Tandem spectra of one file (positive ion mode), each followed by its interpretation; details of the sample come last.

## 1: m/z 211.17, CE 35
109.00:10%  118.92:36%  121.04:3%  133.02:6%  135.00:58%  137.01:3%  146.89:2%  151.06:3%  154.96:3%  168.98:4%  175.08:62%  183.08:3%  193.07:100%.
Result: Tentative composition C13H23O2+. This spectrum alone may not be enough to confirm it. Retention time: 3605 s.

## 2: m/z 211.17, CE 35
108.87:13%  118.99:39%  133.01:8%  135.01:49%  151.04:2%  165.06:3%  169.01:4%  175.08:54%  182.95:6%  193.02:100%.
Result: Tentative composition C13H23O2+. This spectrum alone may not be enough to confirm it. Retention time: 3609 s.

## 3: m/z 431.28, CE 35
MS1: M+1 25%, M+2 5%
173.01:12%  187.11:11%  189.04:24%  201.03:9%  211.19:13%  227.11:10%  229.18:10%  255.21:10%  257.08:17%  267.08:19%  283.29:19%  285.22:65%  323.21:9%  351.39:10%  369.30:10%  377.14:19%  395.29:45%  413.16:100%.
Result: Tentative composition C24H40NaO5+. This spectrum alone may not be enough to confirm it. Retention time: 3624 s.

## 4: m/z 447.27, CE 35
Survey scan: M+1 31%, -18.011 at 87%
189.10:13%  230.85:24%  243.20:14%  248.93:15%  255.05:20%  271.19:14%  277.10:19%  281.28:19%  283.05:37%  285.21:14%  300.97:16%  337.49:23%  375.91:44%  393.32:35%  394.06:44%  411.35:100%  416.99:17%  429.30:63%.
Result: Tentative composition C26H39O6+. This spectrum alone may not be enough to confirm it. Retention time: 3625 s.

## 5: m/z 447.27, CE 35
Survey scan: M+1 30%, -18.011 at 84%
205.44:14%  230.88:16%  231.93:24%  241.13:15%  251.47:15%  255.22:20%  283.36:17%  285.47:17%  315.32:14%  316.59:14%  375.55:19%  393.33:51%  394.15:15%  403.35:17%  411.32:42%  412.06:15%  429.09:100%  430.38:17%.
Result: Tentative composition C26H39O6+. This spectrum alone may not be enough to confirm it. Retention time: 3629 s.

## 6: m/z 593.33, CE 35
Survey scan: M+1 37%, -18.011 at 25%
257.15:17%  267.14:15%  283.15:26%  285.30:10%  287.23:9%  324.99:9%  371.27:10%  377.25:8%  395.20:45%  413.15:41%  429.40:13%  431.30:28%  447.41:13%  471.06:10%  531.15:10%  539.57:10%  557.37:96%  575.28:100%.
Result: Tentative composition C33H45N4O6+. This spectrum alone may not be enough to confirm it. Retention time: 3641 s.

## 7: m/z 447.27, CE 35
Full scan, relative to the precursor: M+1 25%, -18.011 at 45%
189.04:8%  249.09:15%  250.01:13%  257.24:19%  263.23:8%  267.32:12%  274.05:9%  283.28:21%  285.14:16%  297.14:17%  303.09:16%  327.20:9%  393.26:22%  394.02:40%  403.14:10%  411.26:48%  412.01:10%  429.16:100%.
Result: Tentative composition C26H39O6+. This spectrum alone may not be enough to confirm it. Retention time: 3651 s.

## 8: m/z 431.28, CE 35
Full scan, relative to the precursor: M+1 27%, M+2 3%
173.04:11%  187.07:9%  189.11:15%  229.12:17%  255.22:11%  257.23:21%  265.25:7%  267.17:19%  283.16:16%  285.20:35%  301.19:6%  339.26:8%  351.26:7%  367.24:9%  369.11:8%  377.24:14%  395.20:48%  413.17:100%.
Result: Tentative composition C24H40NaO5+. This spectrum alone may not be enough to confirm it. Retention time: 3652 s.

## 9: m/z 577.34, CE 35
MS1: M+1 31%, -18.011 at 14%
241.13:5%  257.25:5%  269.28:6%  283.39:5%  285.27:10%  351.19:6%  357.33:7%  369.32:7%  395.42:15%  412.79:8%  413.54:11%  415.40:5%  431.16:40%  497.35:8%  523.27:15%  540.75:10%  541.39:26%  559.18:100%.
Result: Tentative composition C32H49O9+. This spectrum alone may not be enough to confirm it. Retention time: 3653 s.

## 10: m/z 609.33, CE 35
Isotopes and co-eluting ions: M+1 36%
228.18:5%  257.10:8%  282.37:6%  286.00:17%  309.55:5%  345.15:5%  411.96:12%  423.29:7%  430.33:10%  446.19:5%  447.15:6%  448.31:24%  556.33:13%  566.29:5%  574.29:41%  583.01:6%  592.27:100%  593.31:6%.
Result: Tentative composition C33H45N4O7+. This spectrum alone may not be enough to confirm it. Retention time: 3654 s.

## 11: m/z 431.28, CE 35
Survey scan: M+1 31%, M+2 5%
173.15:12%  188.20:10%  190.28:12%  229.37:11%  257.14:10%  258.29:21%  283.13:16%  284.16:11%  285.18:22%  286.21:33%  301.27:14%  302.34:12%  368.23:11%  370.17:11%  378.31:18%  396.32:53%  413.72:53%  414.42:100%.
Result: Tentative composition C26H39O5+. This spectrum alone may not be enough to confirm it. Retention time: 3659 s.

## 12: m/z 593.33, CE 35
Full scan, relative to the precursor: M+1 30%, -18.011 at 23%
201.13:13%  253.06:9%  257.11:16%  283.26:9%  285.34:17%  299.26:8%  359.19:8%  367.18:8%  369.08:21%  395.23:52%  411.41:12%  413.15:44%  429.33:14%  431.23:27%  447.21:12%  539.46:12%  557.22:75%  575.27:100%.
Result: Tentative composition C33H45N4O6+. This spectrum alone may not be enough to confirm it. Retention time: 3670 s.

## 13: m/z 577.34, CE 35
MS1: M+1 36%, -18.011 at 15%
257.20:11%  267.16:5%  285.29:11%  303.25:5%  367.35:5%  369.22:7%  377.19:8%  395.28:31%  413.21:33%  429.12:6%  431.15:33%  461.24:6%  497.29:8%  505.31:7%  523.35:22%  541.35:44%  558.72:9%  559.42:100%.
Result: Tentative composition C32H49O9+. This spectrum alone may not be enough to confirm it. Retention time: 3677 s.

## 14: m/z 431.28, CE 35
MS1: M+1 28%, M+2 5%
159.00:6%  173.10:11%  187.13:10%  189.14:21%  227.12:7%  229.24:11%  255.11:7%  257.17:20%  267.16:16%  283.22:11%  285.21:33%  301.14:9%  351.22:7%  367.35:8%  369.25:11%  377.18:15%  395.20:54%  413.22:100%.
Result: Tentative composition C24H40NaO5+. This spectrum alone may not be enough to confirm it. Retention time: 3679 s.

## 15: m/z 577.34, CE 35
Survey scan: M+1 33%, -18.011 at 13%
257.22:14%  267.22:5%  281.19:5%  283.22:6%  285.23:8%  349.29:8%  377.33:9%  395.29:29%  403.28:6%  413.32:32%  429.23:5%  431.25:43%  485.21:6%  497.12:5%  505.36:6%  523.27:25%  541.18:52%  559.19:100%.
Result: Tentative composition C32H49O9+. This spectrum alone may not be enough to confirm it. Retention time: 3683 s.

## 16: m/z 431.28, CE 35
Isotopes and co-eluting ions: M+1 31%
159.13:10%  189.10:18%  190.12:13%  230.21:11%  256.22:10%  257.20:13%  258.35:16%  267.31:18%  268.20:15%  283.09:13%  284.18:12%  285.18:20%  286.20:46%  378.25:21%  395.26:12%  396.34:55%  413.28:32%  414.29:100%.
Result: Tentative composition C24H40NaO5+. This spectrum alone may not be enough to confirm it. Retention time: 3683 s.

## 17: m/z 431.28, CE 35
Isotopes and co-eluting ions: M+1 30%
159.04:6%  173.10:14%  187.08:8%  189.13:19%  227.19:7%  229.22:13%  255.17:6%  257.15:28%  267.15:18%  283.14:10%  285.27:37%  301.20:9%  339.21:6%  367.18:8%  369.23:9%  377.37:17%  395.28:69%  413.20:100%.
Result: Tentative composition C24H40NaO5+. This spectrum alone may not be enough to confirm it. Retention time: 3687 s.

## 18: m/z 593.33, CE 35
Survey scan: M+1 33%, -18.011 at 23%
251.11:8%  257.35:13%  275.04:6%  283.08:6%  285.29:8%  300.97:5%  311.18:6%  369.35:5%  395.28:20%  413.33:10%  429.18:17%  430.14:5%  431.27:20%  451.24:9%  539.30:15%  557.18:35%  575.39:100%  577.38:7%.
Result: Tentative composition C33H45N4O6+. This spectrum alone may not be enough to confirm it. Retention time: 3696 s.

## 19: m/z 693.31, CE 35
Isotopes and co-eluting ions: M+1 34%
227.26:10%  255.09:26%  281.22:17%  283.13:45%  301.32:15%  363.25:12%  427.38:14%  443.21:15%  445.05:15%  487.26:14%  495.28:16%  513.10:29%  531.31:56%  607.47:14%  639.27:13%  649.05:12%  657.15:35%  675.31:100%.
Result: Tentative composition C31H45N6O12+. This spectrum alone may not be enough to confirm it. Retention time: 3700 s.

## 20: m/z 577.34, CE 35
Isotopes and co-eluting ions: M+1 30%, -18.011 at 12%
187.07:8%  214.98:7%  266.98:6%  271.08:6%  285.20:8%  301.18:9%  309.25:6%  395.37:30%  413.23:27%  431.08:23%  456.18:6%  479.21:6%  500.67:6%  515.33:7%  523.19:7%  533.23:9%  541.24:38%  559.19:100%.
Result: Tentative composition C32H49O9+. This spectrum alone may not be enough to confirm it. Retention time: 3705 s.

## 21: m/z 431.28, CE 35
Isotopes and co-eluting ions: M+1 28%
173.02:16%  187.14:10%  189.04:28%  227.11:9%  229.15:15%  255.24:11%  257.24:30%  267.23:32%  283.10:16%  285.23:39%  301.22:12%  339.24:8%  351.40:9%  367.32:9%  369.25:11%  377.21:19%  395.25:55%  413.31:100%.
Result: Tentative composition C24H40NaO5+. This spectrum alone may not be enough to confirm it. Retention time: 3710 s.

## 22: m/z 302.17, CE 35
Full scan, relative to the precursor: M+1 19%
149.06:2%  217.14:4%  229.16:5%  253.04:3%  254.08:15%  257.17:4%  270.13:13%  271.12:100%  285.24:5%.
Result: Tentative composition C18H24NO3+. This spectrum alone may not be enough to confirm it. Retention time: 3724 s.

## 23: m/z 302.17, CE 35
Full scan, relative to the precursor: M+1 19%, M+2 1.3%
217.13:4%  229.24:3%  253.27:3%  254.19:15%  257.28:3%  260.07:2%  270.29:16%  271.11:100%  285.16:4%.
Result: Tentative composition C18H24NO3+. This spectrum alone may not be enough to confirm it. Retention time: 3727 s.

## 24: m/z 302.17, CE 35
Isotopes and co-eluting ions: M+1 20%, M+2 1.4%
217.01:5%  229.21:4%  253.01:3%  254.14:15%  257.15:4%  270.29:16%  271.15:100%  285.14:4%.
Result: Tentative composition C18H24NO3+. This spectrum alone may not be enough to confirm it. Retention time: 3730 s.

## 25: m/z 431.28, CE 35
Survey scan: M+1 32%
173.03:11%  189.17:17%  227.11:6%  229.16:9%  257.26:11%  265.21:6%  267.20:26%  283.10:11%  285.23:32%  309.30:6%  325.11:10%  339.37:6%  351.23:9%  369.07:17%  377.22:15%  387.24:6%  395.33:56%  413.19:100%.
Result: Tentative composition C24H40NaO5+. This spectrum alone may not be enough to confirm it. Retention time: 3742 s.

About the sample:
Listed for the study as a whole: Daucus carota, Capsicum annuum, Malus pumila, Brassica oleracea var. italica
Mass spectrometer: LTQ-FT (Thermo Fisher Scientific)
Sample: organism: Capsicum annuum; isolate: KDRI2022_SE62_KP009; tissue: fruit
Title: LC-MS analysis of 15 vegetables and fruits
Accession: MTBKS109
